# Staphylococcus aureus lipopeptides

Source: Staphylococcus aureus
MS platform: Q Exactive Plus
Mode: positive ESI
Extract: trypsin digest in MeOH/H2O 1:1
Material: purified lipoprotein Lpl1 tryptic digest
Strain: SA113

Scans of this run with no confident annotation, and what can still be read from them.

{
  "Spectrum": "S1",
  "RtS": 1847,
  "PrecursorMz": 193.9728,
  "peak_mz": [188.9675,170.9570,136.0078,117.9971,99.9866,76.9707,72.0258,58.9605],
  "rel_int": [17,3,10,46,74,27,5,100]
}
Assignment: Likely inorganic or metal-containing ion. Estimated probability 0.80.

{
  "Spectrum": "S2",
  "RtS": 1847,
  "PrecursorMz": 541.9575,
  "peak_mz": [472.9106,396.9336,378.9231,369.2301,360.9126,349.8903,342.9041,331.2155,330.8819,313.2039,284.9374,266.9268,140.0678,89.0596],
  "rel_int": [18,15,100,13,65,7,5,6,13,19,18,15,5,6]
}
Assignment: Likely inorganic or metal-containing ion. Estimated probability 0.65.

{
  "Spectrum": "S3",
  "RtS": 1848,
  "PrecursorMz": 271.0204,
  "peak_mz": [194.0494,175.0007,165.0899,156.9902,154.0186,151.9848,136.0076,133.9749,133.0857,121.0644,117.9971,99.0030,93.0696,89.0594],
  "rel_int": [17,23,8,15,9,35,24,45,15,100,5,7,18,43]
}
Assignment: Small ions: 89.0594 C4H9O2+.

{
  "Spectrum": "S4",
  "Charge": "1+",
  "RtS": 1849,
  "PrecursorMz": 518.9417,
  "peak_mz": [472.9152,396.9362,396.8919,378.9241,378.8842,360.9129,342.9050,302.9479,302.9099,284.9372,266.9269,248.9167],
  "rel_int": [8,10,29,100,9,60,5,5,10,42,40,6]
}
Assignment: Likely inorganic or metal-containing ion. Estimated probability 0.65.

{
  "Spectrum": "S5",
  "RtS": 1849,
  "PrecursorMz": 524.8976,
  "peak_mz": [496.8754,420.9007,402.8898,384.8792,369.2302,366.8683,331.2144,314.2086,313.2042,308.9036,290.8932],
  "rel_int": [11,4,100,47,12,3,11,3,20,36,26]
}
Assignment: Likely inorganic or metal-containing ion. Estimated probability 0.80.

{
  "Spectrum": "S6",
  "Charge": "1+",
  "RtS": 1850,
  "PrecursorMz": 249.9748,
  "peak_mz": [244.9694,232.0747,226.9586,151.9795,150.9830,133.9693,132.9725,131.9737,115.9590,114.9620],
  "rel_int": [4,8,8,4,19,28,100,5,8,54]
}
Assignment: Likely inorganic or metal-containing ion. Estimated probability 0.80.

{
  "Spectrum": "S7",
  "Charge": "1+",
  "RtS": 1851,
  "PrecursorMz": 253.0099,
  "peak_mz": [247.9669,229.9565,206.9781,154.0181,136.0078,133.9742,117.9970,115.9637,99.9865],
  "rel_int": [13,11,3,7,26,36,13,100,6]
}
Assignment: Likely inorganic or metal-containing ion. Estimated probability 0.80.

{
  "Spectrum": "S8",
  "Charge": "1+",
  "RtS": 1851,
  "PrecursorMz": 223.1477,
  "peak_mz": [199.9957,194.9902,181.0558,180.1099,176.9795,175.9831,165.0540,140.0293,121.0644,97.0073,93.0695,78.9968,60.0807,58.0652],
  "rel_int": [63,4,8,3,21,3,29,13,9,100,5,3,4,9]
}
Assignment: Small ions: 58.0652 C3H8N+.

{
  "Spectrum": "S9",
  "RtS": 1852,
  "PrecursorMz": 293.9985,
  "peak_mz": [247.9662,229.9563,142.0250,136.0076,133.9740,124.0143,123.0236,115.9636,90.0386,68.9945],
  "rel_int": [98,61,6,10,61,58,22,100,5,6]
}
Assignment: Likely inorganic or metal-containing ion. Estimated probability 0.80.

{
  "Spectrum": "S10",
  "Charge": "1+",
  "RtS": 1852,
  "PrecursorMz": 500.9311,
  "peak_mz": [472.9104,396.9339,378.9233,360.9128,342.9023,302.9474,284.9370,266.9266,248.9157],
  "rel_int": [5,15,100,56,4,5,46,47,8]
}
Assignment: Likely inorganic or metal-containing ion. Estimated probability 0.80.

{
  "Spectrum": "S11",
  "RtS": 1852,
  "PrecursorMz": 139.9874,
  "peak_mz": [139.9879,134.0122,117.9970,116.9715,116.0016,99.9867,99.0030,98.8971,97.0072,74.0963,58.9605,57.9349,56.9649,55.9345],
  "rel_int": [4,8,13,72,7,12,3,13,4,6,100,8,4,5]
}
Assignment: Likely inorganic or metal-containing ion. Estimated probability 0.80.

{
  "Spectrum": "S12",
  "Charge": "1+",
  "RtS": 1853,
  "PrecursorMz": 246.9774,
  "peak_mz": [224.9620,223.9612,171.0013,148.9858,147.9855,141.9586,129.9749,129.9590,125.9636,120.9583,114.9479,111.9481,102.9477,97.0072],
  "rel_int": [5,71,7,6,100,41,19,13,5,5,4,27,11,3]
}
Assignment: Likely inorganic or metal-containing ion. Estimated probability 0.65.

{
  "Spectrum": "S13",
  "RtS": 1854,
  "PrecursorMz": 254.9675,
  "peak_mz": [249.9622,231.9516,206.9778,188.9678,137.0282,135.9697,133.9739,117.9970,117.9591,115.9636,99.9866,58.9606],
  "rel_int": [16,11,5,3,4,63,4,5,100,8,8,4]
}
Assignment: Likely inorganic or metal-containing ion. Estimated probability 0.80.

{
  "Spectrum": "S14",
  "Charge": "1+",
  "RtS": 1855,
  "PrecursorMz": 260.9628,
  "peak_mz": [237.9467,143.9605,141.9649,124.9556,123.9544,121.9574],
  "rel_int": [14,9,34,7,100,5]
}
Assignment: Likely inorganic or metal-containing ion. Estimated probability 0.80.

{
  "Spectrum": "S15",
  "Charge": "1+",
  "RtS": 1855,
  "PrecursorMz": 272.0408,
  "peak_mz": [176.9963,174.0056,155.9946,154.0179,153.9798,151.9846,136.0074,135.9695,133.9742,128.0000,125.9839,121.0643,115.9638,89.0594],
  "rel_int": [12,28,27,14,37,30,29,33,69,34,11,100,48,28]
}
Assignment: Precursor loses C6H10O4 to 125.9839. Small ions: 121.0643 C8H9O+.
